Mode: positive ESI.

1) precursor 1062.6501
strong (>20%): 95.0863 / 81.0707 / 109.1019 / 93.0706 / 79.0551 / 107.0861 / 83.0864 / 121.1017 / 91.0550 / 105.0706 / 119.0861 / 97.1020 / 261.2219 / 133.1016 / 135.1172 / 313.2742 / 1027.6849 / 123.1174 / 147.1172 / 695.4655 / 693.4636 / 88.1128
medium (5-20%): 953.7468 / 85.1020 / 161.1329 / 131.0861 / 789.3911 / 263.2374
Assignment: Fragments with one fitting formula: 131.0861 C10H11+, 123.1174 C9H15+, 121.1017 C9H13+, 119.0861 C9H11+, 109.1019 C8H13+, 107.0861 C8H11+, 105.0706 C8H9+, 97.1020 C7H13+, 95.0863 C7H11+, 93.0706 C7H9+, 91.0550 C7H7+, 88.1128 C5H14N+, 85.1020 C6H13+, 83.0864 C6H11+, 81.0707 C6H9+, 79.0551 C6H7+. Retention 14.0 min.

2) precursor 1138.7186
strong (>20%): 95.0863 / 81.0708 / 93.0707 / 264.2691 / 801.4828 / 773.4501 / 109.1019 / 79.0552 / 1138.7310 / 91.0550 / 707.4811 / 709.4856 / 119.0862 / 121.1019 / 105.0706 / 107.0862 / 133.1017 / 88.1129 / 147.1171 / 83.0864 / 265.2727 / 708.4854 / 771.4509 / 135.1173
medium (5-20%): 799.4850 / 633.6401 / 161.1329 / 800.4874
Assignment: Fragments with one fitting formula: 121.1019 C9H13+, 119.0862 C9H11+, 109.1019 C8H13+, 107.0862 C8H11+, 105.0706 C8H9+, 95.0863 C7H11+, 93.0707 C7H9+, 91.0550 C7H7+, 88.1129 C5H14N+, 83.0864 C6H11+, 81.0708 C6H9+, 79.0552 C6H7+. Retention 14.1 min.

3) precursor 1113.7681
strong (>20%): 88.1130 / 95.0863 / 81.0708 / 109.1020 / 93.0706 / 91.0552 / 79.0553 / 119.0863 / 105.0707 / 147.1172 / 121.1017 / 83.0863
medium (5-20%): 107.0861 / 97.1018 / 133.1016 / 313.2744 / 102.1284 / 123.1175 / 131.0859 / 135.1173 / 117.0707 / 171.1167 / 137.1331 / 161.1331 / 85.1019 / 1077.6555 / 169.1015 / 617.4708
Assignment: Fragments with one fitting formula: 137.1331 C10H17+, 123.1175 C9H15+, 121.1017 C9H13+, 119.0863 C9H11+, 117.0707 C9H9+, 109.1020 C8H13+, 107.0861 C8H11+, 105.0707 C8H9+, 102.1284 C6H16N+, 97.1018 C7H13+, 95.0863 C7H11+, 93.0706 C7H9+, 91.0552 C7H7+, 88.1130 C5H14N+, 85.1019 C6H13+, 83.0863 C6H11+, 81.0708 C6H9+, 79.0553 C6H7+. Retention 14.1 min.

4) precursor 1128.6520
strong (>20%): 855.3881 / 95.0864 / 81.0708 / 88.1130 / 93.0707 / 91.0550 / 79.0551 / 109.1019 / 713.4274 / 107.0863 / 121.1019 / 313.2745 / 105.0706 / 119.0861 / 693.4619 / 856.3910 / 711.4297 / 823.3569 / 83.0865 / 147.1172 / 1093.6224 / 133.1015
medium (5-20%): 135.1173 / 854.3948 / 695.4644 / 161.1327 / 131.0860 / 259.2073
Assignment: Losses from the precursor: H2O + NH3 to 1093.6224. Fragments with one fitting formula: 121.1019 C9H13+, 119.0861 C9H11+, 109.1019 C8H13+, 107.0863 C8H11+, 105.0706 C8H9+, 95.0864 C7H11+, 93.0707 C7H9+, 91.0550 C7H7+, 88.1130 C5H14N+, 83.0865 C6H11+, 81.0708 C6H9+, 79.0551 C6H7+. Retention 14.0 min.

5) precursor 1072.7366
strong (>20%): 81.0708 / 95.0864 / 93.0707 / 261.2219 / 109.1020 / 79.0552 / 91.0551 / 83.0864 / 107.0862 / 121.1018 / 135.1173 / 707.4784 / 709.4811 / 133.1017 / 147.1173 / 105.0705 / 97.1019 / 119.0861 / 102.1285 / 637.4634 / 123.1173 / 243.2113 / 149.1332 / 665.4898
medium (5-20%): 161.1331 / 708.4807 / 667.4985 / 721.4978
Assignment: Fragments with one fitting formula: 149.1332 C11H17+, 123.1173 C9H15+, 121.1018 C9H13+, 119.0861 C9H11+, 109.1020 C8H13+, 107.0862 C8H11+, 105.0705 C8H9+, 102.1285 C6H16N+, 97.1019 C7H13+, 95.0864 C7H11+, 93.0707 C7H9+, 91.0551 C7H7+, 83.0864 C6H11+, 81.0708 C6H9+, 79.0552 C6H7+. Retention 14.1 min.

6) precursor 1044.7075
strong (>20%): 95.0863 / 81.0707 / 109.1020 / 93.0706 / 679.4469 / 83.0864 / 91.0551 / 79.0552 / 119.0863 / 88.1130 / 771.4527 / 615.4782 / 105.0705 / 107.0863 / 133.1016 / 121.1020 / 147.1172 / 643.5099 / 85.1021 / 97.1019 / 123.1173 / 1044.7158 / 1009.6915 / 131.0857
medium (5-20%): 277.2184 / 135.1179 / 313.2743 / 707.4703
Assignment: Fragments with one fitting formula: 135.1179 C10H15+, 123.1173 C9H15+, 121.1020 C9H13+, 119.0863 C9H11+, 109.1020 C8H13+, 107.0863 C8H11+, 105.0705 C8H9+, 97.1019 C7H13+, 95.0863 C7H11+, 93.0706 C7H9+, 91.0551 C7H7+, 88.1130 C5H14N+, 85.1021 C6H13+, 83.0864 C6H11+, 81.0707 C6H9+, 79.0552 C6H7+. Retention 14.0 min.

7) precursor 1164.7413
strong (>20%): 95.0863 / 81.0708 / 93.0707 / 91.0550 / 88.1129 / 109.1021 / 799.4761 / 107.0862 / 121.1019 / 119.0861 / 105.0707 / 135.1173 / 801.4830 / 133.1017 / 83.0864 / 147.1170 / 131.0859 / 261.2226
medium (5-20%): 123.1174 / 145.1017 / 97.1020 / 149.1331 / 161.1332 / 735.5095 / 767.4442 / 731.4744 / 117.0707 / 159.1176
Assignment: Fragments with one fitting formula: 159.1176 C12H15+, 123.1174 C9H15+, 121.1019 C9H13+, 119.0861 C9H11+, 117.0707 C9H9+, 109.1021 C8H13+, 107.0862 C8H11+, 105.0707 C8H9+, 97.1020 C7H13+, 95.0863 C7H11+, 93.0707 C7H9+, 91.0550 C7H7+, 88.1129 C5H14N+, 83.0864 C6H11+, 81.0708 C6H9+. Retention 14.0 min.

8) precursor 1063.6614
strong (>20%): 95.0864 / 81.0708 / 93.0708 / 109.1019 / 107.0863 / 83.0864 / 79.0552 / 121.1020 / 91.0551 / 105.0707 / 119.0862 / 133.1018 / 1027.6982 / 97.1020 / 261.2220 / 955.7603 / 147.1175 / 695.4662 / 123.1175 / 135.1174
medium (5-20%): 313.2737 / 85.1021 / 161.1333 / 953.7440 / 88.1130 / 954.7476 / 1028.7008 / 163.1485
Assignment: Fragments with one fitting formula: 161.1333 C12H17+, 147.1175 C11H15+, 133.1018 C10H13+, 123.1175 C9H15+, 121.1020 C9H13+, 119.0862 C9H11+, 109.1019 C8H13+, 107.0863 C8H11+, 105.0707 C8H9+, 97.1020 C7H13+, 95.0864 C7H11+, 93.0708 C7H9+, 91.0551 C7H7+, 88.1130 C5H14N+, 85.1021 C6H13+, 83.0864 C6H11+, 81.0708 C6H9+, 79.0552 C6H7+. Retention 14.0 min.

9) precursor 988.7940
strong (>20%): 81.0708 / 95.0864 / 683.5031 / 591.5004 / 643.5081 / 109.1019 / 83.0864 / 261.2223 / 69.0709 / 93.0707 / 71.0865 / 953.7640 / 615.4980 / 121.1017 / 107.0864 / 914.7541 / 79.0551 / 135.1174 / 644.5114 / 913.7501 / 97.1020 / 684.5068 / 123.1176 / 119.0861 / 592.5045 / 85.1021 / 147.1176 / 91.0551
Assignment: Losses from the precursor: H2O + NH3 to 953.7640. Fragments with one fitting formula: 147.1176 C11H15+, 135.1174 C10H15+, 123.1176 C9H15+, 121.1017 C9H13+, 119.0861 C9H11+, 109.1019 C8H13+, 107.0864 C8H11+, 97.1020 C7H13+, 95.0864 C7H11+, 93.0707 C7H9+, 91.0551 C7H7+, 85.1021 C6H13+, 83.0864 C6H11+, 81.0708 C6H9+, 79.0551 C6H7+, 71.0865 C5H11+, 69.0709 C5H9+. Retention 14.1 min.

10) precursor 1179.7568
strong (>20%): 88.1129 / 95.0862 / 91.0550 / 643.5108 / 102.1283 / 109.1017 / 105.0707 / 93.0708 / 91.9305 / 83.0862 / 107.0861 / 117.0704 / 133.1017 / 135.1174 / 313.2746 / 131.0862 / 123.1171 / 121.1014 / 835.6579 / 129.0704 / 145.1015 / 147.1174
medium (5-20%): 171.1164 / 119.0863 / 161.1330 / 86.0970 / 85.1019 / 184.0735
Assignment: Fragments with one fitting formula: 135.1174 C10H15+, 131.0862 C10H11+, 129.0704 C10H9+, 119.0863 C9H11+, 117.0704 C9H9+, 109.1017 C8H13+, 107.0861 C8H11+, 105.0707 C8H9+, 102.1283 C6H16N+, 95.0862 C7H11+, 93.0708 C7H9+, 91.0550 C7H7+, 88.1129 C5H14N+, 86.0970 C5H12N+, 85.1019 C6H13+, 83.0862 C6H11+. Retention 14.0 min.

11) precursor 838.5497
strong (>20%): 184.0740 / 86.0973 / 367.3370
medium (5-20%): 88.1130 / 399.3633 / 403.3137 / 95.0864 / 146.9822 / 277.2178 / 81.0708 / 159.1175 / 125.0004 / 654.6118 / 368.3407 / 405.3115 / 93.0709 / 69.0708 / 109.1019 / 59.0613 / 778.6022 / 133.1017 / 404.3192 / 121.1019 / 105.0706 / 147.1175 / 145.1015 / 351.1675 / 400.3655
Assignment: Fragments with one fitting formula: 147.1175 C11H15+, 133.1017 C10H13+, 121.1019 C9H13+, 109.1019 C8H13+, 105.0706 C8H9+, 95.0864 C7H11+, 93.0709 C7H9+, 88.1130 C5H14N+, 86.0973 C5H12N+, 81.0708 C6H9+, 69.0708 C5H9+, 59.0613 C2H7N2+. Retention 14.1 min.

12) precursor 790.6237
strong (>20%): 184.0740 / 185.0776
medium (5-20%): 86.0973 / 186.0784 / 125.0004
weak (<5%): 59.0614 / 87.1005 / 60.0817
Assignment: A weak lead: PC 36:1, C44H86NO8P, [M+H]+. The selected precursor is its M+2 isotope peak. Confidence 0.65. Retention 14.1 min.

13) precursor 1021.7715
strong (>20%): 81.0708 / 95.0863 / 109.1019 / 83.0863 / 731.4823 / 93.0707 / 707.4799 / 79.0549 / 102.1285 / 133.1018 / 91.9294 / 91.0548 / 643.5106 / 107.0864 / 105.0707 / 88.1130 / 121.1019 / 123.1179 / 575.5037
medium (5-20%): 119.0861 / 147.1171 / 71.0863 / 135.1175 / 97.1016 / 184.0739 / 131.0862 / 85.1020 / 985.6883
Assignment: Fragments with one fitting formula: 135.1175 C10H15+, 133.1018 C10H13+, 131.0862 C10H11+, 123.1179 C9H15+, 121.1019 C9H13+, 119.0861 C9H11+, 109.1019 C8H13+, 107.0864 C8H11+, 105.0707 C8H9+, 102.1285 C6H16N+, 97.1016 C7H13+, 95.0863 C7H11+, 93.0707 C7H9+, 91.0548 C7H7+, 88.1130 C5H14N+, 85.1020 C6H13+, 83.0863 C6H11+, 81.0708 C6H9+, 79.0549 C6H7+, 71.0863 C5H11+. Retention 14.1 min.

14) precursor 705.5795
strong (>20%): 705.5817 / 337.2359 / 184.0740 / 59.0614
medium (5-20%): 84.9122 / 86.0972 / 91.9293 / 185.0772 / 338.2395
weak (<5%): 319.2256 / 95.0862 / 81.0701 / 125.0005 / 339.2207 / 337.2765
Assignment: Fragments with one fitting formula: 95.0862 C7H11+, 86.0972 C5H12N+, 59.0614 C2H7N2+. Retention 14.1 min.

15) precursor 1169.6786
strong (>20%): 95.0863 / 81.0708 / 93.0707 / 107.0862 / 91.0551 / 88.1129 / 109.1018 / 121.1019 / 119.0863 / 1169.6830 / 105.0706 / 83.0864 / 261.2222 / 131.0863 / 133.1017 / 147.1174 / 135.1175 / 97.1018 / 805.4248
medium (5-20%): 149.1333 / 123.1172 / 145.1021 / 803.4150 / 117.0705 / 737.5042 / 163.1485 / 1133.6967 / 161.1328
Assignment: Fragments with one fitting formula: 149.1333 C11H17+, 145.1021 C11H13+, 135.1175 C10H15+, 131.0863 C10H11+, 121.1019 C9H13+, 119.0863 C9H11+, 117.0705 C9H9+, 109.1018 C8H13+, 107.0862 C8H11+, 105.0706 C8H9+, 97.1018 C7H13+, 95.0863 C7H11+, 93.0707 C7H9+, 91.0551 C7H7+, 88.1129 C5H14N+, 83.0864 C6H11+, 81.0708 C6H9+. Retention 14.0 min.

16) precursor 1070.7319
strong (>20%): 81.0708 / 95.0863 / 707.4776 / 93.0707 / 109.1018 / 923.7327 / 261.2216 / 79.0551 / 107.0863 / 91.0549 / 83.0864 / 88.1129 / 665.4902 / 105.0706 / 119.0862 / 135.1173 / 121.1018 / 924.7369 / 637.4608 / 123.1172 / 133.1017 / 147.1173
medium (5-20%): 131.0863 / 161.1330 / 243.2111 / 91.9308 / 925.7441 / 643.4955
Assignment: Fragments with one fitting formula: 133.1017 C10H13+, 131.0863 C10H11+, 121.1018 C9H13+, 119.0862 C9H11+, 109.1018 C8H13+, 107.0863 C8H11+, 105.0706 C8H9+, 95.0863 C7H11+, 93.0707 C7H9+, 91.0549 C7H7+, 88.1129 C5H14N+, 83.0864 C6H11+, 81.0708 C6H9+, 79.0551 C6H7+. Retention 14.1 min.

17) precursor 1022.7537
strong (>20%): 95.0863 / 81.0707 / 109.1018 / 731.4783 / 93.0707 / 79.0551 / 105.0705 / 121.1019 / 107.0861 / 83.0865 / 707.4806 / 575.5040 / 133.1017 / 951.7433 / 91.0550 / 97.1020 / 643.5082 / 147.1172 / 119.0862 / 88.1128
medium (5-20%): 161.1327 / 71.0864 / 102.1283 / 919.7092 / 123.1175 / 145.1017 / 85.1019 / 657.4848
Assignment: Fragments with one fitting formula: 123.1175 C9H15+, 121.1019 C9H13+, 119.0862 C9H11+, 109.1018 C8H13+, 107.0861 C8H11+, 105.0705 C8H9+, 102.1283 C6H16N+, 97.1020 C7H13+, 95.0863 C7H11+, 93.0707 C7H9+, 91.0550 C7H7+, 88.1128 C5H14N+, 85.1019 C6H13+, 83.0865 C6H11+, 81.0707 C6H9+, 79.0551 C6H7+, 71.0864 C5H11+. Retention 14.0 min.

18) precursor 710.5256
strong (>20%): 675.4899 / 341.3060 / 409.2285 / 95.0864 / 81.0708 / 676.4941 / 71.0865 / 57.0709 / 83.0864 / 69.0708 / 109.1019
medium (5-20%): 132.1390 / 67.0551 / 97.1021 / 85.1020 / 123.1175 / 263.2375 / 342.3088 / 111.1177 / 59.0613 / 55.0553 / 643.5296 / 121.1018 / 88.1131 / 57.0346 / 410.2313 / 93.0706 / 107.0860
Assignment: Losses from the precursor: H2O + NH3 to 675.4899. Fragments with one fitting formula: 132.1390 C7H18NO+, 123.1175 C9H15+, 121.1018 C9H13+, 111.1177 C8H15+, 109.1019 C8H13+, 107.0860 C8H11+, 97.1021 C7H13+, 95.0864 C7H11+, 93.0706 C7H9+, 88.1131 C5H14N+, 85.1020 C6H13+, 83.0864 C6H11+, 81.0708 C6H9+, 71.0865 C5H11+, 69.0708 C5H9+, 67.0551 C5H7+, 59.0613 C2H7N2+, 57.0709 C4H9+, 57.0346 C3H5O+, 55.0553 C4H7+. Retention 14.1 min.

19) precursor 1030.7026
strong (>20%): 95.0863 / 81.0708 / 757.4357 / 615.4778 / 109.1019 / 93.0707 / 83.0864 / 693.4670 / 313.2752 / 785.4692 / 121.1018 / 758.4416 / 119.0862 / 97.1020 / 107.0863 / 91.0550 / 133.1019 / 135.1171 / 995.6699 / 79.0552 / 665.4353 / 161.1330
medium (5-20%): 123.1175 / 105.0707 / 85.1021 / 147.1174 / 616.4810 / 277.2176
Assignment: Losses from the precursor: H2O + NH3 to 995.6699. Fragments with one fitting formula: 133.1019 C10H13+, 123.1175 C9H15+, 121.1018 C9H13+, 119.0862 C9H11+, 109.1019 C8H13+, 107.0863 C8H11+, 105.0707 C8H9+, 97.1020 C7H13+, 95.0863 C7H11+, 93.0707 C7H9+, 91.0550 C7H7+, 85.1021 C6H13+, 83.0864 C6H11+, 81.0708 C6H9+, 79.0552 C6H7+. Retention 14.0 min.

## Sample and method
Species: Homo sapiens
Mass spectrometer: Q-Exactive
Preparation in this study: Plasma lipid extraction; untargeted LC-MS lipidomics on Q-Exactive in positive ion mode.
Material: plasma
Method: positive mode LC-MS, Q-Exactive
Clinical group: normal control
Data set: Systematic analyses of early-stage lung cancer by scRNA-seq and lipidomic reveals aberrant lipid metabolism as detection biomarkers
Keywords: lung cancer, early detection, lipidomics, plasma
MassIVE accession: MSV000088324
